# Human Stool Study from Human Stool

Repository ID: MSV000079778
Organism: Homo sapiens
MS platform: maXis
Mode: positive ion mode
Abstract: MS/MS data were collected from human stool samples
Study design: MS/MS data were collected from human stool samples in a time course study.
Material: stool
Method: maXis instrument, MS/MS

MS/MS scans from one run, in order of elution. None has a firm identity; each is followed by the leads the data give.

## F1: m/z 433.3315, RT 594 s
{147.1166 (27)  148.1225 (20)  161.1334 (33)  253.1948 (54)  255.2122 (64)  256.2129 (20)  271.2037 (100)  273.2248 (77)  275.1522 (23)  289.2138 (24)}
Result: Best ion formula, uncertain: C27H45O4+. Some main peaks are unassigned, so the spectrum may be mixed.

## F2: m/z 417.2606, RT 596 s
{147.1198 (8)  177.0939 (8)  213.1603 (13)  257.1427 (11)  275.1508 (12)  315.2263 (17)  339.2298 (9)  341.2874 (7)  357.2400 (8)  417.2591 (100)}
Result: Best ion formula, uncertain: C23H38NaO5+. This scan alone may not settle the call.

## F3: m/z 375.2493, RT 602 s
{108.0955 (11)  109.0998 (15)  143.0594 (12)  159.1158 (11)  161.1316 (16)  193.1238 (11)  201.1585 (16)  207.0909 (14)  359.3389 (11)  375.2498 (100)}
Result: Best ion formula, uncertain: C23H35O4+. This scan alone may not settle the call.

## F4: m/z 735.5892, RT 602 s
{135.1156 (29)[C10H15+]  137.1318 (25)[C10H17+]  177.1644 (28)[C13H21+]  195.1391 (26)[C12H19O2+]  231.2123 (23)[C17H27+]  323.2750 (46)[C24H35+]  337.1979 (30)[C19H29O5+]  341.2803 (22)  359.2941 (100)[C24H39O2+]  360.2950 (39)}
Result: Best ion formula, uncertain: C48H79O5+.
Structure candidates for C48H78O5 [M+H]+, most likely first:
- CC(CCC(=O)OC1CCC2(C)C(CCC3C2CCC2(C)C(C(C)CCC(=O)O)CCC32)C1)C1CCC2C3CCC4CC(O)CCC4(C)C3CCC12C 0.10
- CC(CCC(=O)OC1CCC2(C)C(C1)CC(O)C1C2CCC2(C)C(C(C)CCC(=O)O)CCC12)C1CCC2C3CCC4CCCCC4(C)C3CCC12C 0.04
- something else 0.86

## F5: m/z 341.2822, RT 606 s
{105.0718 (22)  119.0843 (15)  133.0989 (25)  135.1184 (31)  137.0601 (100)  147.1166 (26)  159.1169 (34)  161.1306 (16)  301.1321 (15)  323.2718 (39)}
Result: Best ion formula, uncertain: C24H37O+. Some main peaks are unassigned, so the spectrum may be mixed.

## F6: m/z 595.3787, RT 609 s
{166.0872 (6)[C9H12NO2+]  279.2268 (6)  301.1407 (35)  302.1394 (7)  317.1985 (12)  319.2226 (81)  320.2255 (12)  321.1772 (9)[C12H25N4O6+]  501.4702 (5)  595.3787 (100)[C29H51N6O7+ precursor]}
Result: Best ion formula, uncertain: C29H51N6O7+. This spectrum alone may not be enough to confirm it.

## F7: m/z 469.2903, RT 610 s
{98.9854 (27)[H4O4P+]  151.0835 (5)  155.0102 (100)[C3H8O5P+]  156.0118 (10)  173.0210 (15)[C3H10O6P+]  189.1684 (7)  199.1463 (6)[C15H19+]  218.0419 (5)  246.0684 (5)  415.2478 (7)[C18H40O8P+ loss of C4H6]}
Result: Tentatively the lipid LPG O-16:1 (C22H45O8P, [M+H]+). This scan alone may not settle the call.

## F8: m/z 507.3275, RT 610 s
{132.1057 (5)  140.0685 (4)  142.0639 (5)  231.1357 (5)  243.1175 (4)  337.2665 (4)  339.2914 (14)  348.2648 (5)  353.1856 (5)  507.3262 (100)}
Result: No formula scored well. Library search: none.

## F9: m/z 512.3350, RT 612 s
{121.1010 (33)[C9H13+]  135.1169 (50)[C10H15+]  149.1335 (53)[C11H17+]  154.0493 (41)[C7H8NO3+]  163.1479 (40)[C12H19+]  236.0916 (44)[C12H14NO4+]  339.2897 (100)[C21H39O3+ loss of C7H11NO2S]  341.2851 (98)  494.3247 (84)  495.3287 (37)}
Result: Best ion formula, uncertain: C28H50NO5S+. This scan alone may not settle the call.
Structure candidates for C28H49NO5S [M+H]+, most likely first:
- CC(CCC(=O)NC(C)(C)CS(=O)(=O)O)C1CCC2C3CCC4CC(O)CCC4(C)C3CCC12C 0.08
- CCN(CCS(=O)(=O)O)C(=O)CCC(C)C1CCC2C3CCC4CC(O)CCC4(C)C3CCC12C 0.07
- something else 0.85

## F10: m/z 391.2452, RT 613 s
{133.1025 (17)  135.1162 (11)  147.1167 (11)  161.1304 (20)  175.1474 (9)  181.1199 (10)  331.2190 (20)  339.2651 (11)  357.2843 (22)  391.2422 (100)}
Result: Best ion formula, uncertain: C21H36NaO5+. This scan alone may not settle the call.

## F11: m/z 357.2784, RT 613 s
{107.0861 (29)[C8H11+]  109.1015 (48)[C8H13+]  121.1025 (34)  133.1007 (30)[C10H13+]  135.0431 (27)[C8H7O2+]  135.1154 (77)[C10H15+]  149.1308 (100)  159.1175 (26)[C12H15+ loss of C12H22O2]  177.1621 (26)[C13H21+ loss of C11H16O2]  189.1649 (32)[C14H21+ loss of C10H16O2]}
Result: The ion is C24H37O2+. Class: Steroids and steroid derivatives. May be an in-source fragment.

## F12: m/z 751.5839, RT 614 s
{161.1329 (7)[C12H17+]  195.1376 (12)[C12H19O2+]  321.2592 (8)[C24H33+]  339.2655 (36)[C24H35O+]  340.2709 (15)  357.2776 (100)[C24H37O2+]  358.2809 (30)  359.2930 (10)[C24H39O2+]  375.2884 (32)[C24H39O3+]  376.2907 (8)}
Result: [M+H]+ of C48H78O6; a weak lead is CC(CCC(=O)O)C1CCC2C3CCC4CC(OC(=O)CCC(C)C5CCC6C7CCC8CC(O)CCC8(C)C7CC(O)C56C)CCC4(C)C3CCC12C or something close to it.
Structure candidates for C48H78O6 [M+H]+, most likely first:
- CC(CCC(=O)O)C1CCC2C3CCC4CC(OC(=O)CCC(C)C5CCC6C7CC(O)C8CC(O)CCC8(C)C7CCC56C)CCC4(C)C3CCC12C 0.12
- CC(CCC(=O)OC1CCC2(C)C(CCC3C2CC(O)C2(C)C(C(C)CCC(=O)O)CCC32)C1)C1CCC2C3CCC4CC(O)CCC4(C)C3CCC12C 0.09
- CC(CCC(=O)O)C1CCC2C3CCC4CC(OC(=O)CCC(C)C5CCC6C7CCC8CC(O)CCC8(C)C7CC(O)C56C)CCC4(C)C3CCC12C 0.08
- CC(CCC(=O)OC1CCC2(C)C(C1)CC(O)C1C2CCC2(C)C(C(C)CCC(=O)O)CCC12)C1CCC2C3CCC4CC(O)CCC4(C)C3CCC12C (in silico) 0.06
- CC(CCC(=O)O)C1CCC2C3CCC4CC(OC(=O)CCC(C)C5CCC6C7C(O)CC8CC(O)CCC8(C)C7CCC56C)CCC4(C)C3CCC12C 0.05
- something else 0.60

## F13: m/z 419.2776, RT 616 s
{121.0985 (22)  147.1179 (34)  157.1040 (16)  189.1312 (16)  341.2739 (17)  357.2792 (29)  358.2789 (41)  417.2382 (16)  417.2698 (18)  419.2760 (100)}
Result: Fragments with one fitting formula: 147.1179 C11H15+. No formula scored well. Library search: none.

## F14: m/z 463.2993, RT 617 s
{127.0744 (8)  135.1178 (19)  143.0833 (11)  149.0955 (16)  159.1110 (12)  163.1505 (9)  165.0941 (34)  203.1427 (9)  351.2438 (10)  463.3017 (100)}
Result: Fragments with one fitting formula: 135.1178 C10H15+. No formula scored well. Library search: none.

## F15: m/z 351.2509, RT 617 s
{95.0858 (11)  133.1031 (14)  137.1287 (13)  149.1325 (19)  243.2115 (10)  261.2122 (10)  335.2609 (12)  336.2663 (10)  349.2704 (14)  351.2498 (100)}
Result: Best ion formula, uncertain: C21H35O4+. This spectrum alone may not be enough to confirm it.

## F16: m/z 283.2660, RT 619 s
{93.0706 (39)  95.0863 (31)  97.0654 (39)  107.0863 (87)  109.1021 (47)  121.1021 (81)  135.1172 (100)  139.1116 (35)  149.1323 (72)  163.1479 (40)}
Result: Fragments with one fitting formula: 109.1021 C8H13+, 95.0863 C7H11+. No formula scored well. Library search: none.

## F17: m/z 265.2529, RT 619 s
{93.0701 (72)[C7H9+ loss of C11H24O]  95.0870 (46)  107.0855 (100)[C8H11+ loss of C10H22O]  121.1006 (76)[C9H13+ loss of C9H20O]  123.1166 (42)[C9H15+ loss of C9H18O]  135.1171 (92)[C10H15+ loss of C8H18O]  149.1329 (57)[C11H17+ loss of C7H16O]  163.1487 (48)[C12H19+ loss of C6H14O]  247.2408 (55)[C18H31+ loss of H2O]  265.2521 (47)[C18H33O+ precursor]}
Result: Best ion formula, uncertain: C18H33O+.

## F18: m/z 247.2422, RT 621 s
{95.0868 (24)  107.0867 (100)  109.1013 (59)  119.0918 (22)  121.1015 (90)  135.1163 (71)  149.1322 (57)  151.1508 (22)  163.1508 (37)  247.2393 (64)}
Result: Candidate ion formulas, none certain: C18H31+ (59% of fragment height). Assuming C18H31+: peaks explained: 149.1322 C11H17+, 135.1163 C10H15+, 121.1015 C9H13+, 109.1013 C8H13+, 107.0867 C8H11+, 95.0868 C7H11+. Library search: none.

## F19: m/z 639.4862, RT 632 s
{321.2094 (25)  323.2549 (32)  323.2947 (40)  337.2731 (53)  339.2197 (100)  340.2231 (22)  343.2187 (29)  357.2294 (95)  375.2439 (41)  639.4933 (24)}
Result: No formula scored well. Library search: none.

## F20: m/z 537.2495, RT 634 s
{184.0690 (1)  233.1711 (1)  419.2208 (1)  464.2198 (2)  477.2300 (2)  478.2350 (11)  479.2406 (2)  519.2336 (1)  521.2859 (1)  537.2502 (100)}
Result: The ion is C32H33N4O4+. This scan alone may not settle the call.

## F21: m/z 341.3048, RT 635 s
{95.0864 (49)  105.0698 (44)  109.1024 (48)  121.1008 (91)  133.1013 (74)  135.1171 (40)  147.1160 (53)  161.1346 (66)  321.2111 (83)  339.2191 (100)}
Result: Best ion formula, uncertain: C21H41O3+. This scan alone may not settle the call.

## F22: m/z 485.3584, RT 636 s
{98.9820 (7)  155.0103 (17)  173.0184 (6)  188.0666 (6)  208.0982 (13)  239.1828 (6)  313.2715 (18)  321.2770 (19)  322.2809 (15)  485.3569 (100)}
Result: No formula scored well. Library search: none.

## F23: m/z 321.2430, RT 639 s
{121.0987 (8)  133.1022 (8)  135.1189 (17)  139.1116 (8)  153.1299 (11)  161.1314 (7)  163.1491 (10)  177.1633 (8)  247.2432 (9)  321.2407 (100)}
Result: Best ion formula, uncertain: C20H33O3+.

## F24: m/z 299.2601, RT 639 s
{95.0859 (46)[C7H11+]  107.0865 (37)[C8H11+ loss of C10H24O3]  109.1016 (51)[C8H13+ loss of C10H22O3]  123.1172 (48)[C9H15+ loss of C9H20O3]  133.1018 (32)[C10H13+ loss of C8H22O3]  141.1278 (100)[C9H17O+ loss of C9H18O2]  147.1171 (27)[C11H15+ loss of C7H20O3]  169.1593 (24)[C11H21O+ loss of C7H14O2]  245.2263 (30)[C18H29+ loss of 3 H2O]  253.2530 (25)[C17H33O+ loss of CH2O2]}
Result: [M+H]+ of C18H34O3; best candidate, uncertain: 10-Oxooctadecanoic acid, CCCCCCCCC(=O)CCCCCCCCC(=O)O. This scan alone may not settle the call.
Structure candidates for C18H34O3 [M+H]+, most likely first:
- 10-Oxooctadecanoic acid, CCCCCCCCC(=O)CCCCCCCCC(=O)O 0.51
- FA 18:1+1O, CCCCCCCCC1OC1CCCCCCCC(=O)O 0.03
- something else 0.46

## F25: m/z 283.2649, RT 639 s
{95.0866 (58)[C7H11+ loss of C11H24O2]  97.1026 (33)  107.0870 (86)  109.1028 (41)  111.0826 (28)  121.1018 (74)[C9H13+ loss of C9H22O2]  135.1174 (100)[C10H15+ loss of C8H20O2]  139.1120 (30)[C9H15O+ loss of C9H20O]  149.1327 (68)[C11H17+ loss of C7H18O2]  163.1482 (42)}
Result: Best ion formula, uncertain: C18H35O2+. This scan alone may not settle the call.

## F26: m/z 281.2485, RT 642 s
{95.0867 (81)[C7H11+ loss of C11H22O2]  105.0712 (40)  107.0862 (98)[C8H11+ loss of C10H22O2]  109.1025 (43)  121.1025 (43)  135.1173 (100)[C10H15+ loss of C8H18O2]  137.1306 (34)  141.1292 (35)  149.0236 (40)  149.1329 (71)[C11H17+ loss of C7H16O2]}
Result: The ion is C18H33O2+. This scan alone may not settle the call.

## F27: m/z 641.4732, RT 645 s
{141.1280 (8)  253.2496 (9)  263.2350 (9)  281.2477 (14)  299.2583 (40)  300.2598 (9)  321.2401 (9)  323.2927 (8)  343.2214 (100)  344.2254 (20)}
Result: Candidate ion formulas, none certain: C35H65N2O8+ (88% of fragment height). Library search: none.

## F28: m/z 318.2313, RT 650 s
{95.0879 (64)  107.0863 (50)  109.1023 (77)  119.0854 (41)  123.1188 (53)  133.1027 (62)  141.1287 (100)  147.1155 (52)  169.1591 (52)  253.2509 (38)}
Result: Fragments with one fitting formula: 109.1023 C8H13+, 107.0863 C8H11+. No formula scored well. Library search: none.

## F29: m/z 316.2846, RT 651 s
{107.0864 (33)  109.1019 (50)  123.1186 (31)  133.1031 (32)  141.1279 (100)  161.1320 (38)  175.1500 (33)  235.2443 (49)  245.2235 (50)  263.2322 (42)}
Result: The ion is C18H38NO3+. This scan alone may not settle the call. Some main peaks are unassigned, so the spectrum may be mixed.

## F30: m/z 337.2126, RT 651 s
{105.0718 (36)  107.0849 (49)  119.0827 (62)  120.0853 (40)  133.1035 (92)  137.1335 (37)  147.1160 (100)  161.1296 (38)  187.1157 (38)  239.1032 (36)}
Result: Fragments with one fitting formula: 137.1335 C10H17+. No formula scored well. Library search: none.
